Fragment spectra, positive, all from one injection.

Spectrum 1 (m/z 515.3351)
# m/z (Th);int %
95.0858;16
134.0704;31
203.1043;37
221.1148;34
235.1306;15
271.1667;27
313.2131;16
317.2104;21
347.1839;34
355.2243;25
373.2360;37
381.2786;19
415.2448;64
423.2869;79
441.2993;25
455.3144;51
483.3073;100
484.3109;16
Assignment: Small ions: 95.0858 C7H11+. Elutes at 470 s.

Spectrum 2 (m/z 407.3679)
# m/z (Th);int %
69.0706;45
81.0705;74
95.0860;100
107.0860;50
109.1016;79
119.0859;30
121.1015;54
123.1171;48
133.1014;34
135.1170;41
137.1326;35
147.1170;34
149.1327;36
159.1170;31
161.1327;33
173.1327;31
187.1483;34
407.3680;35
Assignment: Small ions: 173.1327 C13H17+, 161.1327 C12H17+, 159.1170 C12H15+, 149.1327 C11H17+, 147.1170 C11H15+, 137.1326 C10H17+, 123.1171 C9H15+, 119.0859 C9H11+, 109.1016 C8H13+, 107.0860 C8H11+, 95.0860 C7H11+, 81.0705 C6H9+, 69.0706 C5H9+. Elutes at 468 s.

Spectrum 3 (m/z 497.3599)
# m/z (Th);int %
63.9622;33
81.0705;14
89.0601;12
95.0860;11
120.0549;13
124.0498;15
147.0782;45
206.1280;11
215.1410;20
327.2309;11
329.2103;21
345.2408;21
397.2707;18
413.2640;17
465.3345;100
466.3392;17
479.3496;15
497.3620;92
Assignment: Small ions: 95.0860 C7H11+, 89.0601 C4H9O2+, 81.0705 C6H9+. Elutes at 469 s.

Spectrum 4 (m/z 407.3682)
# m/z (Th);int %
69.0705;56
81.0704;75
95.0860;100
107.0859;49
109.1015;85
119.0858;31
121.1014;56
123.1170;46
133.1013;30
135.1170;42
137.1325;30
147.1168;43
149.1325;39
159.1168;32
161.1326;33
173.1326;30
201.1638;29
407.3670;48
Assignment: Small ions: 173.1326 C13H17+, 161.1326 C12H17+, 159.1168 C12H15+, 149.1325 C11H17+, 147.1168 C11H15+, 137.1325 C10H17+, 123.1170 C9H15+, 119.0858 C9H11+, 109.1015 C8H13+, 107.0859 C8H11+, 95.0860 C7H11+, 81.0704 C6H9+, 69.0705 C5H9+. Elutes at 472 s.

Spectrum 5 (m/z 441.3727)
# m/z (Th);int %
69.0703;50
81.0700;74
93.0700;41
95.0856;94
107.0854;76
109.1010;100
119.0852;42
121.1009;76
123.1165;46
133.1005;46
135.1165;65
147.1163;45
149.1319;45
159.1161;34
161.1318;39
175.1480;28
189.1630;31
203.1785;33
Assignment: Small ions: 123.1165 C9H15+, 119.0852 C9H11+, 109.1010 C8H13+, 107.0854 C8H11+, 95.0856 C7H11+, 93.0700 C7H9+, 81.0700 C6H9+, 69.0703 C5H9+. Elutes at 466 s.

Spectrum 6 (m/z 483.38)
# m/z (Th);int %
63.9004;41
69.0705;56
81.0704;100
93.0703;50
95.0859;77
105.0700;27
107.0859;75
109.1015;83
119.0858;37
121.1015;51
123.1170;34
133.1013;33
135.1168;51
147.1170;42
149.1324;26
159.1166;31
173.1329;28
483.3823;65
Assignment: Small ions: 173.1329 C13H17+, 159.1166 C12H15+, 149.1324 C11H17+, 147.1170 C11H15+, 123.1170 C9H15+, 119.0858 C9H11+, 109.1015 C8H13+, 107.0859 C8H11+, 105.0700 C8H9+, 95.0859 C7H11+, 93.0703 C7H9+, 81.0704 C6H9+, 69.0705 C5H9+. Elutes at 470 s.

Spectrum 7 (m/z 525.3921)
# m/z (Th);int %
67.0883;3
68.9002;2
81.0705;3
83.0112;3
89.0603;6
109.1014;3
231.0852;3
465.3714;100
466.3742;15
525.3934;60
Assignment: Small ions: 89.0603 C4H9O2+. Elutes at 472 s.

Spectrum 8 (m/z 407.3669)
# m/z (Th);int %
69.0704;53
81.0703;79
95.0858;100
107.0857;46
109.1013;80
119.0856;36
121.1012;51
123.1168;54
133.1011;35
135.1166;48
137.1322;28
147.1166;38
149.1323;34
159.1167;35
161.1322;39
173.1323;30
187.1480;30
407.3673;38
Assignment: Small ions: 173.1323 C13H17+, 161.1322 C12H17+, 159.1167 C12H15+, 149.1323 C11H17+, 147.1166 C11H15+, 137.1322 C10H17+, 123.1168 C9H15+, 119.0856 C9H11+, 109.1013 C8H13+, 107.0857 C8H11+, 95.0858 C7H11+, 81.0703 C6H9+, 69.0704 C5H9+. Elutes at 464 s.

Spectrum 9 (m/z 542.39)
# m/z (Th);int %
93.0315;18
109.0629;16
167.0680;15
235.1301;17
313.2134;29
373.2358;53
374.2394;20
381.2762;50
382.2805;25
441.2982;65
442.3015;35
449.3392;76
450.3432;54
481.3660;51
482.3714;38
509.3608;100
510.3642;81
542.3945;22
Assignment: No annotation. Elutes at 470 s.

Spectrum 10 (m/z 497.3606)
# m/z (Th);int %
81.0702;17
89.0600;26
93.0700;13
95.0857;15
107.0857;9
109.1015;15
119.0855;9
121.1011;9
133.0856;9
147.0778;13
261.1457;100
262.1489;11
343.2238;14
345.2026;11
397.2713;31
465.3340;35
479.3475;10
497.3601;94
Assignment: Small ions: 119.0855 C9H11+, 109.1015 C8H13+, 107.0857 C8H11+, 95.0857 C7H11+, 93.0700 C7H9+, 89.0600 C4H9O2+, 81.0702 C6H9+. Elutes at 473 s.

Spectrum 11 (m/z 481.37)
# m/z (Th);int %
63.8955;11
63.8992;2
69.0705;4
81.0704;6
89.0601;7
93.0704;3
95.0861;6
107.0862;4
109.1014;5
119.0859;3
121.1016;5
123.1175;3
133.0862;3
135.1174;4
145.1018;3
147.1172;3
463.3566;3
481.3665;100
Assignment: Small ions: 147.1172 C11H15+, 145.1018 C11H13+, 123.1175 C9H15+, 119.0859 C9H11+, 109.1014 C8H13+, 107.0862 C8H11+, 95.0861 C7H11+, 93.0704 C7H9+, 89.0601 C4H9O2+, 81.0704 C6H9+, 69.0705 C5H9+. Elutes at 468 s.

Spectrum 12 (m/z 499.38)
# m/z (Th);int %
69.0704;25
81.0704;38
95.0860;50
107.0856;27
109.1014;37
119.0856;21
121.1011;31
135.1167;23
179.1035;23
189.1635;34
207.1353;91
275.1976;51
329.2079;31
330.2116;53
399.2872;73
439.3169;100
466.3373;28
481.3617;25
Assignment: Small ions: 119.0856 C9H11+, 109.1014 C8H13+, 107.0856 C8H11+, 95.0860 C7H11+, 81.0704 C6H9+, 69.0704 C5H9+. Elutes at 464 s.

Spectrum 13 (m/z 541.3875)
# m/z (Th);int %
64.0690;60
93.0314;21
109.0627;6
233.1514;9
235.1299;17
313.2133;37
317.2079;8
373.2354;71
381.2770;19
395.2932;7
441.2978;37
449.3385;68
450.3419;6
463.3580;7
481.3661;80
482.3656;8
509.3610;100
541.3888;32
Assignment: Unknown. Elutes at 471 s.

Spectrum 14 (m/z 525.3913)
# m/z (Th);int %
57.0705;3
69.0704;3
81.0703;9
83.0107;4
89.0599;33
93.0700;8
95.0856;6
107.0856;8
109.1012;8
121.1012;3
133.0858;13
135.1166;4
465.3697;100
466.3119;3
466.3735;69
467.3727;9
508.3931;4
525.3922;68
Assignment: Small ions: 109.1012 C8H13+, 107.0856 C8H11+, 95.0856 C7H11+, 93.0700 C7H9+, 89.0599 C4H9O2+, 81.0703 C6H9+. Elutes at 464 s.

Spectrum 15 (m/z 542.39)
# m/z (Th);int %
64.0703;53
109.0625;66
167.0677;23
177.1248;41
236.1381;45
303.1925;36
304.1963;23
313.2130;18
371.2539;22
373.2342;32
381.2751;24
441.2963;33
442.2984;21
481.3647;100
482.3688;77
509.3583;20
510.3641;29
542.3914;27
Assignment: No confident match or formula. Elutes at 467 s.

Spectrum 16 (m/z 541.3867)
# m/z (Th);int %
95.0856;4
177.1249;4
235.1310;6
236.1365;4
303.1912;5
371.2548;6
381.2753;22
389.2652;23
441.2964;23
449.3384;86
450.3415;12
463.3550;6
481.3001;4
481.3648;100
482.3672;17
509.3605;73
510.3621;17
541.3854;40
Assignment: No confident match or formula. Elutes at 464 s.

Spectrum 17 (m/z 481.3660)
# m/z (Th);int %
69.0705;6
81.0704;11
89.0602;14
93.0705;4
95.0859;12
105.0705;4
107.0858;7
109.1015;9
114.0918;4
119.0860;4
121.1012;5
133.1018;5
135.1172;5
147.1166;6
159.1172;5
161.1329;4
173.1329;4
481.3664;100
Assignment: Small ions: 173.1329 C13H17+, 161.1329 C12H17+, 159.1172 C12H15+, 147.1166 C11H15+, 119.0860 C9H11+, 114.0918 C6H12NO+, 109.1015 C8H13+, 107.0858 C8H11+, 105.0705 C8H9+, 95.0859 C7H11+, 93.0705 C7H9+, 89.0602 C4H9O2+, 81.0704 C6H9+, 69.0705 C5H9+. Elutes at 472 s.

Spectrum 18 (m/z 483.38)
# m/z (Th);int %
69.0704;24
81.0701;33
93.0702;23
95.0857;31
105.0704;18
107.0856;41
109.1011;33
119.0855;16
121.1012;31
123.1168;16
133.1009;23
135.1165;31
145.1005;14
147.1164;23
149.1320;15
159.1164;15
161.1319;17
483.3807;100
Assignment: Small ions: 159.1164 C12H15+, 149.1320 C11H17+, 147.1164 C11H15+, 123.1168 C9H15+, 119.0855 C9H11+, 109.1011 C8H13+, 107.0856 C8H11+, 105.0704 C8H9+, 95.0857 C7H11+, 93.0702 C7H9+, 81.0701 C6H9+, 69.0704 C5H9+. Elutes at 466 s.

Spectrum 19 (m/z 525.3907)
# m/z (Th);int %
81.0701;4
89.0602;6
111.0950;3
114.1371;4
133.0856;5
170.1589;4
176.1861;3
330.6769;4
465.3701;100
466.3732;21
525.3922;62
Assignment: Small ions: 89.0602 C4H9O2+. Elutes at 465 s.

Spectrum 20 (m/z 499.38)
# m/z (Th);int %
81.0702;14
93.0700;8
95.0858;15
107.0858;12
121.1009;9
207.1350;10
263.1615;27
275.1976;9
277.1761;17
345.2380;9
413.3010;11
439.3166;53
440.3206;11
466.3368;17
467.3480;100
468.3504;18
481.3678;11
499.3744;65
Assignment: Small ions: 107.0858 C8H11+, 95.0858 C7H11+, 93.0700 C7H9+, 81.0702 C6H9+. Elutes at 468 s.

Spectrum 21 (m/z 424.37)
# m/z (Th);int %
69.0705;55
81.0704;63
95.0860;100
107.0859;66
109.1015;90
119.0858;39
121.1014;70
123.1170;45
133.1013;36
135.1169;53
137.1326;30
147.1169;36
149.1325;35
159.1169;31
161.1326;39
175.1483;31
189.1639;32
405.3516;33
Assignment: Small ions: 161.1326 C12H17+, 159.1169 C12H15+, 149.1325 C11H17+, 147.1169 C11H15+, 137.1326 C10H17+, 123.1170 C9H15+, 119.0858 C9H11+, 109.1015 C8H13+, 107.0859 C8H11+, 95.0860 C7H11+, 81.0704 C6H9+, 69.0705 C5H9+. Elutes at 472 s.

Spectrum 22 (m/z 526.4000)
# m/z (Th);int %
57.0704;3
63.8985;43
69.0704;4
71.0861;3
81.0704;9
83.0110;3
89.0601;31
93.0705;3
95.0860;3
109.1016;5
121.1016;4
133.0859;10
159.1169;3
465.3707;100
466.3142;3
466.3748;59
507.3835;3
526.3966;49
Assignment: Small ions: 89.0601 C4H9O2+, 81.0704 C6H9+. Elutes at 467 s.

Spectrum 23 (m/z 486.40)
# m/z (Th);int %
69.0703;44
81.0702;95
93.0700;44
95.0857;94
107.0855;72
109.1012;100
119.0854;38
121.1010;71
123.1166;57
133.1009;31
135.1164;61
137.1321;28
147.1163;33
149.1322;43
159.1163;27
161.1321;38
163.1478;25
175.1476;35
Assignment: Ion formula probably C32H53O3+. What was isolated is the M+1 isotope of that ion. (p = 0.61). Elutes at 467 s.

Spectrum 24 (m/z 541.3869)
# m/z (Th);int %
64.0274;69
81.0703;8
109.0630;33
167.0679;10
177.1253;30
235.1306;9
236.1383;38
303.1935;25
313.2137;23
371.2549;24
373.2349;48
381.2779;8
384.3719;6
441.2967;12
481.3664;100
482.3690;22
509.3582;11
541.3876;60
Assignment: Small ions: 81.0703 C6H9+. Elutes at 467 s.

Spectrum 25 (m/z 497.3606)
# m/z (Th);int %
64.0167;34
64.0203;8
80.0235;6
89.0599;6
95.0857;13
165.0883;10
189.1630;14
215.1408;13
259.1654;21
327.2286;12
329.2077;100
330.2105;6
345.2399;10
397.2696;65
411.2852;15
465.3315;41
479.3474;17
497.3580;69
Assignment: Small ions: 95.0857 C7H11+, 89.0599 C4H9O2+. Elutes at 465 s.

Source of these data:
Organism: Euphorbiaceae
Instrument: Q-Exactive Plus
Preparation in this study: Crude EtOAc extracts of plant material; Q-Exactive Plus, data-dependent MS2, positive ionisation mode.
Method: Q-Exactive Plus, ddMS2, positive mode
Material: plant crude extract
Extract: ethyl acetate
Setting: New Caledonia
Project: New Caledonian Euphorbiaceae part1
